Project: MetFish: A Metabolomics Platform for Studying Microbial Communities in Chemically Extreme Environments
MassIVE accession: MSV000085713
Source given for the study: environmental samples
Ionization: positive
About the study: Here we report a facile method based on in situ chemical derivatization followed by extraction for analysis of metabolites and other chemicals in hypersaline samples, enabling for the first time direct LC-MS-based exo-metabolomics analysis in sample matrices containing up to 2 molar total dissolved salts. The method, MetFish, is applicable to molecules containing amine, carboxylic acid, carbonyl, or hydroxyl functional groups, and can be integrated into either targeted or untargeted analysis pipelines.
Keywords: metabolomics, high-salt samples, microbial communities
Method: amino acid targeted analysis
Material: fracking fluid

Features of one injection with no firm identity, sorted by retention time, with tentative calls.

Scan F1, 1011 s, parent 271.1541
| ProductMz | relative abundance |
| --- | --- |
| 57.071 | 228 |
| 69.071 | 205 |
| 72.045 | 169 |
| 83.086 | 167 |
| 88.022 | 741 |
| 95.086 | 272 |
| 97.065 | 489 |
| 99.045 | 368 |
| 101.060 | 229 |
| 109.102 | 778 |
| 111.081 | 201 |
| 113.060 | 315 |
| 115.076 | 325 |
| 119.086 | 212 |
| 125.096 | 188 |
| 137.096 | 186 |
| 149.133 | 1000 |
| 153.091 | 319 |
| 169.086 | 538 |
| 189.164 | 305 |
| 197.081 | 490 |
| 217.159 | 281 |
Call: Likely formula C14H22O5 ([M+H]+, ion C14H23O5+).
Fragment ions: m/z 57.071 C4H9+; m/z 69.071 C5H9+; m/z 83.086 C6H11+; m/z 95.086 C7H11+; m/z 97.065 C6H9O+; m/z 99.045 C5H7O2+; m/z 101.060 C5H9O2+; m/z 109.102 C8H13+; m/z 111.081 C7H11O+; m/z 113.060 C6H9O2+; m/z 115.076 C6H11O2+; m/z 119.086 C9H11+; m/z 125.096 C8H13O+; m/z 137.096 C9H13O+; m/z 149.133 C11H17+; m/z 153.091 C9H13O2+; m/z 169.086 C9H13O3+; m/z 197.081 C10H13O4+

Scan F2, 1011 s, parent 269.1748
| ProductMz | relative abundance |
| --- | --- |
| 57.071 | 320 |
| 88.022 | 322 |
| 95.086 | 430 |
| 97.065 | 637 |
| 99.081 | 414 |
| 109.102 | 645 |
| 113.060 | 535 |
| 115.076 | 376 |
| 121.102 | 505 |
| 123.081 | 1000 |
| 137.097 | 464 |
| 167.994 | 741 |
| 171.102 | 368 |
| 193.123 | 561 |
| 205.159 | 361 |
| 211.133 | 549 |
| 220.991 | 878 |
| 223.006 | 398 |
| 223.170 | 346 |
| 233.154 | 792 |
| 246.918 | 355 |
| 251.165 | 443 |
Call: Likely formula C15H24O4 ([M+H]+, ion C15H25O4+).
Fragment ions: m/z 57.071 C4H9+; m/z 95.086 C7H11+; m/z 97.065 C6H9O+; m/z 99.081 C6H11O+; m/z 109.102 C8H13+; m/z 113.060 C6H9O2+; m/z 115.076 C6H11O2+; m/z 121.102 C9H13+; m/z 123.081 C8H11O+; m/z 137.097 C9H13O+; m/z 193.123 C12H17O2+; m/z 205.159 C14H21O+; m/z 211.133 C12H19O3+; m/z 223.170 C14H23O2+; m/z 233.154 C15H21O2+; m/z 251.165 C15H23O3+

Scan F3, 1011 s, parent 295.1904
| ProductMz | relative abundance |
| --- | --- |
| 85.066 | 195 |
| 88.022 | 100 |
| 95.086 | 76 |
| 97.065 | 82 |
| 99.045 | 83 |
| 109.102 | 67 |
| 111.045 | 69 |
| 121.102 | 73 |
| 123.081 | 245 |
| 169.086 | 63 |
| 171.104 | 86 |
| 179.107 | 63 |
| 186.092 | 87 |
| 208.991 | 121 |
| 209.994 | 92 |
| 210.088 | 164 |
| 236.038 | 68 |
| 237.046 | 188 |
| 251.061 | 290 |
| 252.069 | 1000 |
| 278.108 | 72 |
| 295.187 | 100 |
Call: Tentative composition C17H27O4+.

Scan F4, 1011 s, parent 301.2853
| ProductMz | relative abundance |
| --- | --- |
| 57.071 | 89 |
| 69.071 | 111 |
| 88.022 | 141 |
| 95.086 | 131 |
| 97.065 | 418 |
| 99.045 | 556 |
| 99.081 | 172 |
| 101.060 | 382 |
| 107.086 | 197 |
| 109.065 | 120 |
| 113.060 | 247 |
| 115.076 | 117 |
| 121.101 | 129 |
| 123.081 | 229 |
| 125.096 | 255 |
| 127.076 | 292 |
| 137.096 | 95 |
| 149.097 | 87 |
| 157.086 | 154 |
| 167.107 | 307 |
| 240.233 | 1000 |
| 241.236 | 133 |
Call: Tentative composition C17H37N2O2+.
Fragment ions: m/z 57.071 C4H9+; m/z 69.071 C5H9+; m/z 95.086 C7H11+; m/z 97.065 C6H9O+; m/z 99.045 C5H7O2+; m/z 99.081 C6H11O+; m/z 101.060 C5H9O2+; m/z 107.086 C8H11+; m/z 109.065 C7H9O+; m/z 113.060 C6H9O2+; m/z 115.076 C6H11O2+; m/z 121.101 C9H13+; m/z 123.081 C8H11O+; m/z 125.096 C8H13O+; m/z 127.076 C7H11O2+; m/z 137.096 C9H13O+; m/z 149.097 C10H13O+; m/z 240.233 C15H30NO+
Structure candidates for C17H36N2O2 [M+H]+, most likely first: lauramidopropyl dimethylamine oxide, CCCCCCCCCCCC(=O)NCCC[N+](C)(C)[O-]: 45%; other: 55%

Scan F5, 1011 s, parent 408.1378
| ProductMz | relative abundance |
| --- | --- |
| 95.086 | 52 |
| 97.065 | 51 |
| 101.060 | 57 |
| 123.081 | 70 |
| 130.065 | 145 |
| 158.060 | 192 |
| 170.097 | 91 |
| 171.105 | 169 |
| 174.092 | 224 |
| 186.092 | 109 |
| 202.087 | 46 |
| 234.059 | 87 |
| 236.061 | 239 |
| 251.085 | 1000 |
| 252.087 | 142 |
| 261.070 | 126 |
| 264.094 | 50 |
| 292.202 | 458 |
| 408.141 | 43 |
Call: Likely formula C22H21N3O3S ([M+H]+, ion C22H22N3O3S+).
Fragment ions: m/z 95.086 C7H11+; m/z 97.065 C6H9O+; m/z 101.060 C5H9O2+; m/z 123.081 C8H11O+; m/z 130.065 C9H8N+; m/z 158.060 C10H8NO+; m/z 186.092 C12H12NO+; m/z 202.087 C12H12NO2+; m/z 234.059 C12H12NO2S+; m/z 251.085 C12H15N2O2S+; m/z 261.070 C13H13N2O2S+; m/z 408.141 C22H22N3O3S+ (precursor)

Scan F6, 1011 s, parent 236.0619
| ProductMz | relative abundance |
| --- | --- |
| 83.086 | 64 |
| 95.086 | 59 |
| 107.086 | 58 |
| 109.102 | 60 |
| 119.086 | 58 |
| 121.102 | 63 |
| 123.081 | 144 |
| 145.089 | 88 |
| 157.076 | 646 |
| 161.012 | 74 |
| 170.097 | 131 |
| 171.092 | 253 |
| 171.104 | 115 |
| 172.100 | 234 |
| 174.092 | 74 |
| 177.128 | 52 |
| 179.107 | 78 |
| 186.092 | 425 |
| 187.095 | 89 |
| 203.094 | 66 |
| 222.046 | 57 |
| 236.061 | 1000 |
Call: By mass alone: 157.076 C10H9N2+.

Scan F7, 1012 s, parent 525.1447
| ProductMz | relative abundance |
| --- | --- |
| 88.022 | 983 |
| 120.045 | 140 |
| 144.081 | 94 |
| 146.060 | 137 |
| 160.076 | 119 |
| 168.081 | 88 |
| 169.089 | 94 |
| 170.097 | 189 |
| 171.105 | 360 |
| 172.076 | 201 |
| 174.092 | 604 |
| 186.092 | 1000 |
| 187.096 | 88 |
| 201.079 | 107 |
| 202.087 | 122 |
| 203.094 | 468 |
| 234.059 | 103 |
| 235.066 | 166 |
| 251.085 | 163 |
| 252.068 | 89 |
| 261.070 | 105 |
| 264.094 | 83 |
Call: By mass alone: 144.081 C10H10N+.

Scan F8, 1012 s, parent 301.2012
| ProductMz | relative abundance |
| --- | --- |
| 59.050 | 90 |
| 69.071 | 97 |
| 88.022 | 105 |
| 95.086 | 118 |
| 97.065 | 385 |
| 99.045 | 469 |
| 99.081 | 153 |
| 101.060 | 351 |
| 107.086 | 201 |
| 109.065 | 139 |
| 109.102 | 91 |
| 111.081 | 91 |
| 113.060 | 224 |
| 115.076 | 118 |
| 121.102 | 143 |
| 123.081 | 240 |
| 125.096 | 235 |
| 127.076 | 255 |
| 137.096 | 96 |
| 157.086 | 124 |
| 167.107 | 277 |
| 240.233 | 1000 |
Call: Tentative composition C16H29O5+. This spectrum alone may not be enough to confirm it.
Fragment ions: m/z 59.050 C3H7O+; m/z 69.071 C5H9+; m/z 95.086 C7H11+; m/z 97.065 C6H9O+; m/z 99.045 C5H7O2+; m/z 99.081 C6H11O+; m/z 101.060 C5H9O2+; m/z 107.086 C8H11+; m/z 109.065 C7H9O+; m/z 109.102 C8H13+; m/z 111.081 C7H11O+; m/z 113.060 C6H9O2+; m/z 115.076 C6H11O2+; m/z 121.102 C9H13+; m/z 123.081 C8H11O+; m/z 125.096 C8H13O+; m/z 127.076 C7H11O2+; m/z 137.096 C9H13O+; m/z 157.086 C8H13O3+; m/z 167.107 C10H15O2+
Structure candidates for C16H28O5 [M+H]+, most likely first: 13-(oxiran-2-ylmethoxy)-13-oxotridecanoic acid, O=C(O)CCCCCCCCCCCC(=O)OCC1CO1: 7%; 3-hydroxy-1,5-dioxacyclooctadecane-6,18-dione, O=C1CCCCCCCCCCCC(=O)OCC(O)CO1: 3%; other: 90%

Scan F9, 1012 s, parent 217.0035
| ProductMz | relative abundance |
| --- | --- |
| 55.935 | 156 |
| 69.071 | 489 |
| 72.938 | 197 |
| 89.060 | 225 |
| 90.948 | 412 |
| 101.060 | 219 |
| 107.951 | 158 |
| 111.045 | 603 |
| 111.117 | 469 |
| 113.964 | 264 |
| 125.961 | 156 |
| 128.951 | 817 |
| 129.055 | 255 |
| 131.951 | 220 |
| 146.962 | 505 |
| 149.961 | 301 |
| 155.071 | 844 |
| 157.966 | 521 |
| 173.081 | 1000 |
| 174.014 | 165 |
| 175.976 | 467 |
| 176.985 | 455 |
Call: Likely inorganic or metal-containing ion.

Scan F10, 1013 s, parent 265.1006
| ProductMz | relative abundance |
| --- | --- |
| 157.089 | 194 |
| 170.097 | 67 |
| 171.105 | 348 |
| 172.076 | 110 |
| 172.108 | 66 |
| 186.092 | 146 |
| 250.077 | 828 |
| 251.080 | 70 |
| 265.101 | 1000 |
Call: Tentatively 5-(dimethylamino)-N-methylnaphthalene-1-sulfonamide, CNS(=O)(=O)c1cccc2c(N(C)C)cccc12 (C13H16N2O2S, [M+H]+). Likely class: Naphthalenes.
Fragment ions: m/z 157.089 C11H11N+•; m/z 172.076 C11H10NO+; m/z 186.092 C12H12NO+; m/z 250.077 C12H14N2O2S+•; m/z 265.101 C13H17N2O2S+ (precursor)
Structure candidates for C13H16N2O2S [M+H]+, most likely first: 5-(dimethylamino)-N-methylnaphthalene-1-sulfonamide, CNS(=O)(=O)c1cccc2c(N(C)C)cccc12: 65%; other: 35%

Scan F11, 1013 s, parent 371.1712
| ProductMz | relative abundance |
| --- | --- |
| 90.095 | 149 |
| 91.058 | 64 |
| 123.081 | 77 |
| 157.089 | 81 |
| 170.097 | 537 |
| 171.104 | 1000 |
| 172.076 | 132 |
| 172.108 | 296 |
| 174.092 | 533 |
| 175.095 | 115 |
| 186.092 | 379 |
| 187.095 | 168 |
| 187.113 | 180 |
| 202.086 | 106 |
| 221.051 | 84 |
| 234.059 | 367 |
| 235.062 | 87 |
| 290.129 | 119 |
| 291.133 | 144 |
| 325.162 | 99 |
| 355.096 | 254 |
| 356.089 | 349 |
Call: By mass alone: 123.081 C8H11O+.

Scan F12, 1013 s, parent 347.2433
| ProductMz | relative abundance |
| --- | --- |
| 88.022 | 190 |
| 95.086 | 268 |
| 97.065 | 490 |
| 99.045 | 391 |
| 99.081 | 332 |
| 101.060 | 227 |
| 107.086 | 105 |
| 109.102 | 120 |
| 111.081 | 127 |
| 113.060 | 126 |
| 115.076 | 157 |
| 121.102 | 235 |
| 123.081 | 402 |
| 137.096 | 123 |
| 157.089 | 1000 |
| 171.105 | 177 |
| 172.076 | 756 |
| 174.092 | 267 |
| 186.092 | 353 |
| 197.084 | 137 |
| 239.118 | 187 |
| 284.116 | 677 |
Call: By mass alone: 123.081 C8H11O+, 121.102 C9H13+, 115.076 C6H11O2+, 113.060 C6H9O2+, 111.081 C7H11O+, 109.102 C8H13+, 107.086 C8H11+, 101.060 C5H9O2+, 99.081 C6H11O+, 99.045 C5H7O2+, 97.065 C6H9O+, 95.086 C7H11+.

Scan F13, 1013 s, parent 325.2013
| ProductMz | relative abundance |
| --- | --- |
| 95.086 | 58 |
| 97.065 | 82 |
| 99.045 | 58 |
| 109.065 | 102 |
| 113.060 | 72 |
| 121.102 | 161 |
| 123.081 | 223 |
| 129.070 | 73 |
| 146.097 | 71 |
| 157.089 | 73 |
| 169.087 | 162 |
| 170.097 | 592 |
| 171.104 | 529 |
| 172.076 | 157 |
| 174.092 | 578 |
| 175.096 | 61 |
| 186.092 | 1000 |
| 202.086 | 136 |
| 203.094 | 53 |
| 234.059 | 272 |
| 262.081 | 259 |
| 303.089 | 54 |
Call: By mass alone: 146.097 C10H12N+, 123.081 C8H11O+, 121.102 C9H13+, 113.060 C6H9O2+, 109.065 C7H9O+, 99.045 C5H7O2+, 97.065 C6H9O+, 95.086 C7H11+.

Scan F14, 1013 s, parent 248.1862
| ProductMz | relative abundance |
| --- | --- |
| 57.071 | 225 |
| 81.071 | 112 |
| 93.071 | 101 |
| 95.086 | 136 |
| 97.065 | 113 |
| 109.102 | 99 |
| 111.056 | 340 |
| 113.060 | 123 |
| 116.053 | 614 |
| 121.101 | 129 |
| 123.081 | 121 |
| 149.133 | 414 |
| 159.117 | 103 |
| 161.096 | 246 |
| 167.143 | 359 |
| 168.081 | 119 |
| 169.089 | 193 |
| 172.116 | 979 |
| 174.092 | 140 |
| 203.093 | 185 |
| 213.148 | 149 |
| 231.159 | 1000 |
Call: Ion formula C12H26NO4+; adduct and structure open.

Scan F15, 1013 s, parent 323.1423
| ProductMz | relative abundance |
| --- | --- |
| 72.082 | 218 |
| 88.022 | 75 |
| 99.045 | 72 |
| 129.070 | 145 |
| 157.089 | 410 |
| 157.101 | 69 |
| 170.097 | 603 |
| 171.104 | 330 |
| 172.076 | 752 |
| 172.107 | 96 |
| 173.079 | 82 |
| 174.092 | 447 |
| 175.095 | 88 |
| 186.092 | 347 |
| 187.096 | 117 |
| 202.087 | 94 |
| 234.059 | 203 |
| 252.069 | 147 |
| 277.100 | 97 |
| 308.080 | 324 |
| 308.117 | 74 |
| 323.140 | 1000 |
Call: Ranked ion formulas (unconfirmed): C16H23N2O3S+ (67% of fragment height). Precursor loses C2H6O to 277.100. By mass alone: 129.070 C10H9+, 99.045 C5H7O2+, 72.082 C4H10N+.

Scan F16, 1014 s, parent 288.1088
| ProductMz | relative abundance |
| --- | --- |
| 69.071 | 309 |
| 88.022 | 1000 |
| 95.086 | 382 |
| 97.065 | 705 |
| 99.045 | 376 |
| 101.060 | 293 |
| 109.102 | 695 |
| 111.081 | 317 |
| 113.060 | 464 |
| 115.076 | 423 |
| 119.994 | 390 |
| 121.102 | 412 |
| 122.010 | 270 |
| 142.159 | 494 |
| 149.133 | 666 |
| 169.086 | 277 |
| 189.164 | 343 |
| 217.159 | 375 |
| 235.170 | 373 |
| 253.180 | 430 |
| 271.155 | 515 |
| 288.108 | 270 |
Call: Ranked ion formulas (unconfirmed): C13H22NO2S2+ (72% of fragment height). By mass alone: 115.076 C6H11O2+, 113.060 C6H9O2+, 111.081 C7H11O+, 101.060 C5H9O2+, 99.045 C5H7O2+, 97.065 C6H9O+, 95.086 C7H11+, 69.071 C5H9+.

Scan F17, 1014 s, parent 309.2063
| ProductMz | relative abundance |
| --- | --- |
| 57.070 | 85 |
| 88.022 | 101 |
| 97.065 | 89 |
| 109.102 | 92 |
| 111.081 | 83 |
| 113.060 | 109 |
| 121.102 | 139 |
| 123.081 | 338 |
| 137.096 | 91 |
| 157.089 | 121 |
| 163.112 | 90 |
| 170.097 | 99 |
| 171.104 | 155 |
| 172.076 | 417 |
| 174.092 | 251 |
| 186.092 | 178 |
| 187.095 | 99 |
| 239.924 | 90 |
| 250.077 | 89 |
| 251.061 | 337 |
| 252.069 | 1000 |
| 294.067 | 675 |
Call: Tentative composition C18H29O4+. This spectrum alone may not be enough to confirm it. Some main peaks are unassigned, so the spectrum may be mixed.

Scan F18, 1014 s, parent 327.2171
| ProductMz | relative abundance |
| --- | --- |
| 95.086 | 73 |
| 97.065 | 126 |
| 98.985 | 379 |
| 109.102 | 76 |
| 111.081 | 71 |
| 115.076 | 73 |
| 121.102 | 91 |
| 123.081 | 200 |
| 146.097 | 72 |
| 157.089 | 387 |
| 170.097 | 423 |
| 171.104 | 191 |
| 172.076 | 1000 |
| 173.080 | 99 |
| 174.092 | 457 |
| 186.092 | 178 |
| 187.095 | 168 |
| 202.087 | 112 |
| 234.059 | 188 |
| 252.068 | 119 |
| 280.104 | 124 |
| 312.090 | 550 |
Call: By mass alone: 146.097 C10H12N+, 123.081 C8H11O+, 121.102 C9H13+, 115.076 C6H11O2+, 111.081 C7H11O+, 109.102 C8H13+, 97.065 C6H9O+, 95.086 C7H11+.

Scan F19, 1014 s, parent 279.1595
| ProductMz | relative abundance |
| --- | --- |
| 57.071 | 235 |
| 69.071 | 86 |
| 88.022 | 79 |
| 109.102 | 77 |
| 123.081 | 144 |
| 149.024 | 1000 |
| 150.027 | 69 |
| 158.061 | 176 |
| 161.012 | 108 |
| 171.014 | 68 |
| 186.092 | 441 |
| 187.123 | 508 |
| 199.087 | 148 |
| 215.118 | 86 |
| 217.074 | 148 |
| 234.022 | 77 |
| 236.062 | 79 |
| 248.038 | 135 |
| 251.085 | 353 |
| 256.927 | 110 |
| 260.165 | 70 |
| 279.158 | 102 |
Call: Likely formula C16H22O4 ([M+H]+, ion C16H23O4+).

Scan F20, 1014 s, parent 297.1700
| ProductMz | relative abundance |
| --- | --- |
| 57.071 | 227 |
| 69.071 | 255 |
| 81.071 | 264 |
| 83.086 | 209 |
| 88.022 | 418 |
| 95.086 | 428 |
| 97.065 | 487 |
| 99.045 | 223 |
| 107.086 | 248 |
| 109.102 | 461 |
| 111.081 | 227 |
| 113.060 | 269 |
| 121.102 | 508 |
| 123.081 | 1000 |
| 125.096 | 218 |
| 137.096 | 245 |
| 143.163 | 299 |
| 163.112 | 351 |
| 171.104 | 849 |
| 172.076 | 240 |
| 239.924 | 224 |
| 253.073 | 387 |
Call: Likely formula C16H24O5 ([M+H]+, ion C16H25O5+).
Fragment ions: m/z 57.071 C4H9+; m/z 69.071 C5H9+; m/z 81.071 C6H9+; m/z 83.086 C6H11+; m/z 95.086 C7H11+; m/z 97.065 C6H9O+; m/z 99.045 C5H7O2+; m/z 107.086 C8H11+; m/z 109.102 C8H13+; m/z 111.081 C7H11O+; m/z 113.060 C6H9O2+; m/z 121.102 C9H13+; m/z 123.081 C8H11O+; m/z 125.096 C8H13O+; m/z 137.096 C9H13O+; m/z 163.112 C11H15O+
Structure candidates for C16H24O5 [M+H]+, most likely first: Talaperoxide A, CC(=O)OC1CCC23CC1OOC2(C)C(=O)CCC3(C)C: 20%; other: 80%

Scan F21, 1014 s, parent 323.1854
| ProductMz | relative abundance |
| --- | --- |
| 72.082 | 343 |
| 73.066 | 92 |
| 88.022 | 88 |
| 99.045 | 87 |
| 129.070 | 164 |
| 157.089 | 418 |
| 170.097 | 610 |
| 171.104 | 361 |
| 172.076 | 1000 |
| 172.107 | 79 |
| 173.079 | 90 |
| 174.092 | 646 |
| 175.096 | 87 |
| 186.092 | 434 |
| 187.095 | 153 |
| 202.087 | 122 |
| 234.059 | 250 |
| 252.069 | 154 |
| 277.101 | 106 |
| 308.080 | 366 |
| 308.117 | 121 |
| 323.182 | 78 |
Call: By mass alone: 129.070 C10H9+, 99.045 C5H7O2+, 73.066 C4H9O+, 72.082 C4H10N+.

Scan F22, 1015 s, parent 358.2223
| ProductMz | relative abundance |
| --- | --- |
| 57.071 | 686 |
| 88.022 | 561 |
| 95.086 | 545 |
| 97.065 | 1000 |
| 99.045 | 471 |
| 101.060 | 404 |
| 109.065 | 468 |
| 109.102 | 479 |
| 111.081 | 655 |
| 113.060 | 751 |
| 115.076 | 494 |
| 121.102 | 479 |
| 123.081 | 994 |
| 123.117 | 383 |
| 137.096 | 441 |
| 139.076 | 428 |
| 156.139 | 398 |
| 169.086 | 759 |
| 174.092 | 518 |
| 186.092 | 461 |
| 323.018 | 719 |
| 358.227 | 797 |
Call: Ranked ion formulas (unconfirmed): C18H32NO6+ (89% of fragment height). Assuming C18H32NO6+: main product ions: 186.092 C12H12NO+, 169.086 C9H13O3+, 156.139 C9H18NO+, 139.076 C8H11O2+, 137.096 C9H13O+, 123.117 C9H15+, 123.081 C8H11O+, 121.102 C9H13+, 115.076 C6H11O2+, 113.060 C6H9O2+, 111.081 C7H11O+, 109.102 C8H13+, 109.065 C7H9O+, 101.060 C5H9O2+, 99.045 C5H7O2+, 97.065 C6H9O+, 95.086 C7H11+, 57.071 C4H9+.
